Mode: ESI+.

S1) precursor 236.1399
>30%: 138.0786 [C7H10N2O+•], 208.1447 [C11H18N3O+ (loss of CO)], 84.0805 [C5H10N+ (loss of C7H8N2O2)], 70.0649 [C4H8N+ (loss of C8H10N2O2)], 236.1397 [C12H18N3O2+ precursor], 137.0709 [C7H9N2O+ (loss of C5H9NO)]
10-30%: 125.0707 [C6H9N2O+ (loss of C6H9NO)], 109.0758 [C6H9N2+ (loss of C6H9NO2)], 151.1230 [C9H15N2+ (loss of C3H3NO2)], 124.1120 [C8H14N+ (loss of C4H4N2O2)], 110.0711 [C5H8N3+ (loss of C7H10O2)]
<10%: 139.0862 [C7H11N2O+ (loss of C5H7NO)], 56.0493 [C3H6N+ (loss of C9H12N2O2)], 86.0962 [C5H12N+ (loss of C7H6N2O2)], 72.0806 [C4H10N+ (loss of C8H8N2O2)], 97.0760 [C5H9N2+ (loss of C7H9NO2)], 111.0911 [C6H11N2+ (loss of C6H7NO2)], 55.0541 [C4H7+ (loss of C8H11N3O2)]
Tentative composition C12H18N3O2+. The call may need more than this one scan. Observed at 33 s.

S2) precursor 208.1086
>30%: 138.0789 [C7H10N2O+•], 70.0650 [C4H8N+ (loss of C6H6N2O2)], 56.0494 [C3H6N+ (loss of C7H8N2O2)], 180.1136 [C9H14N3O+ (loss of CO)], 123.0917 [C7H11N2+ (loss of C3H3NO2)], 208.1086 [C10H14N3O2+ precursor], 137.0711 [C7H9N2O+ (loss of C3H5NO)], 125.0709 [C6H9N2O+ (loss of C4H5NO)], 83.0603 [C4H7N2+ (loss of C6H7NO2)]
10-30%: 109.0760 [C6H9N2+ (loss of C4H5NO2)], 111.0553 [C5H7N2O+ (loss of C5H7NO)], 82.0651 [C5H8N+ (loss of C5H6N2O2)]
<10%: 153.1022 [C8H13N2O+ (loss of C2HNO)], 97.0759 [C5H9N2+ (loss of C5H5NO2)], 139.0503 [C6H7N2O2+ (loss of C4H7N)], 95.0603 [C5H7N2+ (loss of C5H7NO2)], 96.0807 [C6H10N+ (loss of C4H4N2O2)], 152.1187 [C8H14N3+ (loss of C2O2)]
Tentative composition C10H14N3O2+. Observed at 34 s.

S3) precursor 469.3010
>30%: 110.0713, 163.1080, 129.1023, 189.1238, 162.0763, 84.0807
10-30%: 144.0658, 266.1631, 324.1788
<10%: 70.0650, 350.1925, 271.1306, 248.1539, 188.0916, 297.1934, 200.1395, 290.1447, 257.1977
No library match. Formula: undetermined. Low-mass fragments fit 163.1080 C6H15N2O3+, 162.0763 C6H12NO4+, 144.0658 C6H10NO3+, 129.1023 C6H13N2O+, 110.0713 C5H8N3+, 84.0807 C5H10N+, 70.0650 C4H8N+. Observed at 36 s.

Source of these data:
Source: Burkholderia
Mass spectrometer: Orbitrap ID-X
Sample: extract: XAD resin; method: Orbitrap ID-X LC-MS/MS; medium: 2S4G
Dataset: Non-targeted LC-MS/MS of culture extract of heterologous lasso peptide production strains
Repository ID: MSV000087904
